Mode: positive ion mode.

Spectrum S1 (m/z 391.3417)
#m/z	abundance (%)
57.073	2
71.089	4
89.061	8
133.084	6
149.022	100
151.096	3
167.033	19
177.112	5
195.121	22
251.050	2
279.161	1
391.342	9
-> The ion is C22H47O5+. Another ion of the same compound would help confirm this. Retention time: 2.7 min.

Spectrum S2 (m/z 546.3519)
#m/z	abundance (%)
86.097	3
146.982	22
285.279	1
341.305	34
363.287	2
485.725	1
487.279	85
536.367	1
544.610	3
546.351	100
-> Probably LPC 18:0, C26H54NO7P, as [M+Na]+. Retention time: 2.2 min.
Assigned peaks: 146.982 C2H5NaO4P+; 341.305 C21H41O3+; 487.279 C23H45NaO7P+ (C3H9N lost); 546.351 C26H54NNaO7P+ precursor

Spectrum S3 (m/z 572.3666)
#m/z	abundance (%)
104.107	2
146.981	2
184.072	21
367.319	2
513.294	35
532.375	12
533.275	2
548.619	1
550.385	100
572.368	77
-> The ion is C28H56NNaO7P+. Retention time: 2.6 min.

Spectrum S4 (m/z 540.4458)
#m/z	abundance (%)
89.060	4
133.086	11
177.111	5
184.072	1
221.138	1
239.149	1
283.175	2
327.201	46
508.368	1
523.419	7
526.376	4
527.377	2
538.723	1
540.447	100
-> Likely formula C28H58O8 ([M+NH4]+, ion C28H62NO8+). Retention time: 2.4 min.
Candidates for C28H58O8 [M+NH4]+, with the chance of each: 0.26 CCCCCCCCCCCCCCOCCOCCOCCOCCOCCOCCOCCO; 0.06 CCCCCCCCCCCCC(C)OCCOCCOCCOCCOCCOCCOCCO (in silico); 0.68 something else
Assigned peaks: 327.201 C14H31O8+; 523.419 C28H59O8+ (NH3 lost); 540.447 C28H62NO8+ precursor

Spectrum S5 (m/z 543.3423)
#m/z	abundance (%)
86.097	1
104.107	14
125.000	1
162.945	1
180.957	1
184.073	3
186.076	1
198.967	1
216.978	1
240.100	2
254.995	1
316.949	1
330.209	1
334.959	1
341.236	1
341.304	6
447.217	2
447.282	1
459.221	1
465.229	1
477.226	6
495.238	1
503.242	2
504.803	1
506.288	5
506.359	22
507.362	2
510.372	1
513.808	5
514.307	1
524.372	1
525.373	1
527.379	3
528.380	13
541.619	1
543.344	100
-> Low-mass fragments fit 104.107 C5H14NO+, 86.097 C5H12N+. No formula scored well. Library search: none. Retention time: 2.4 min.

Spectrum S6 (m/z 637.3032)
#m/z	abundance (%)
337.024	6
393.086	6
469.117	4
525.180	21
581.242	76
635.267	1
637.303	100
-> Best ion formula, uncertain: C33H51O8P2+. Another ion of the same compound would help confirm this. Retention time: 2.6 min.
Assigned peaks: 393.086 C15H23O8P2+; 469.117 C21H27O8P2+ (C12H24 lost); 525.180 C25H35O8P2+ (C8H16 lost); 581.242 C29H43O8P2+ (C4H8 lost); 637.303 C33H51O8P2+ precursor

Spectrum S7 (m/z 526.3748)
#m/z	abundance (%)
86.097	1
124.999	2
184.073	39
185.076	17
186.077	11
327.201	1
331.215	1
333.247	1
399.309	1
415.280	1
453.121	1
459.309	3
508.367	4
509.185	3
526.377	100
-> Best ion formula, uncertain: C26H55NO7P+. The selected precursor is its M+2 isotope peak. Retention time: 2.2 min.

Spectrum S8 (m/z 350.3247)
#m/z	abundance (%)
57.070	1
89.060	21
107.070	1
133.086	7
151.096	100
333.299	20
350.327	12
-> [M+NH4]+ of C19H40O4; a weak lead is 2-[2-(2-tridecoxyethoxy)ethoxy]ethanol, CCCCCCCCCCCCCOCCOCCOCCO or something close to it. Class: Organooxygen compounds. Retention time: 2.3 min.
Candidates for C19H40O4 [M+NH4]+, with the chance of each: 0.51 2-[2-(2-tridecoxyethoxy)ethoxy]ethanol, CCCCCCCCCCCCCOCCOCCOCCO; 0.49 something else
Assigned peaks: 151.096 C6H15O4+ (C13H29N lost); 333.299 C19H41O4+ (NH3 lost); 350.327 C19H44NO4+ precursor

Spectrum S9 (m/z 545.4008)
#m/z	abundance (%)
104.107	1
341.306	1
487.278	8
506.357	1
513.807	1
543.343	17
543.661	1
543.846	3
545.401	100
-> Best ion formula, uncertain: C28H58NaO8+. Another ion of the same compound would help confirm this. Retention time: 2.4 min.

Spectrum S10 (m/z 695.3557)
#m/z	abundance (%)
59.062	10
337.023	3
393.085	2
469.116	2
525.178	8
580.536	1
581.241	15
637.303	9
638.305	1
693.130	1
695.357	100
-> Best ion formula, uncertain: C35H57N2O8P2+. Another ion of the same compound would help confirm this. Retention time: 2.6 min.
Assigned peaks: 469.116 C21H27O8P2+; 525.178 C25H35O8P2+ (C10H22N2 lost); 581.241 C29H43O8P2+ (C6H14N2 lost); 637.303 C33H51O8P2+ (C2H6N2 lost); 695.357 C35H57N2O8P2+ precursor

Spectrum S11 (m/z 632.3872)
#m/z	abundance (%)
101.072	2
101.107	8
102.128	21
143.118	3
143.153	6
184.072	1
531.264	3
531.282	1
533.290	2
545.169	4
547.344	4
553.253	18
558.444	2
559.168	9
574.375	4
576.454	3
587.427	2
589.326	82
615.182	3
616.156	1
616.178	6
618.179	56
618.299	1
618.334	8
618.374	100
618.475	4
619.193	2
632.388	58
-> Low-mass fragments fit 143.153 C8H19N2+, 102.128 C6H16N+, 101.107 C5H13N2+. No formula scored well. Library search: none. Retention time: 2.2 min.

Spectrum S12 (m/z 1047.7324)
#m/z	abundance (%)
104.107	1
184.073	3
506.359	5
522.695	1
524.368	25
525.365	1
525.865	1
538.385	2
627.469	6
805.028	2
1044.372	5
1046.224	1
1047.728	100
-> The ion is C52H109N2O14P2+. Retention time: 2.5 min.

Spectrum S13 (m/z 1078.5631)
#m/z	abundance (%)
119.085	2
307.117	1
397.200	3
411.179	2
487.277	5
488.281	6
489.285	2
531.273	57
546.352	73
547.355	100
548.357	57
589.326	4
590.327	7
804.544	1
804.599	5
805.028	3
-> Best ion formula, uncertain: C66H80NO12+. Another ion of the same compound would help confirm this. Much of the strong signal is not assigned to this ion. Retention time: 2.2 min.

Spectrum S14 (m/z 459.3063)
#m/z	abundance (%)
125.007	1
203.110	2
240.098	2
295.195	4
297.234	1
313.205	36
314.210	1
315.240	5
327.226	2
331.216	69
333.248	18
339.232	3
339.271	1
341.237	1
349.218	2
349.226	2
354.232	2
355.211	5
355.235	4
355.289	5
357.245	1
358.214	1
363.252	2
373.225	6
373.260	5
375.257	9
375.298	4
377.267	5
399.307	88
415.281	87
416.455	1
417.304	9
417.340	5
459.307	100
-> Tentative formulas, best first: C23H43N2O7+ (score 0.16, explains 82%). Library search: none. Retention time: 2.2 min.

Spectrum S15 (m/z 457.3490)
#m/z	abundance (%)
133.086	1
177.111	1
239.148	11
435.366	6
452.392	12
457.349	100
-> Likely formula C24H50O6 ([M+Na]+, ion C24H50NaO6+). Retention time: 2.6 min.

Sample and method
Organism: Mus musculus
Treatment: maternal Mediterranean diet plus BPA
Time: 10 months
Material: plasma
Project: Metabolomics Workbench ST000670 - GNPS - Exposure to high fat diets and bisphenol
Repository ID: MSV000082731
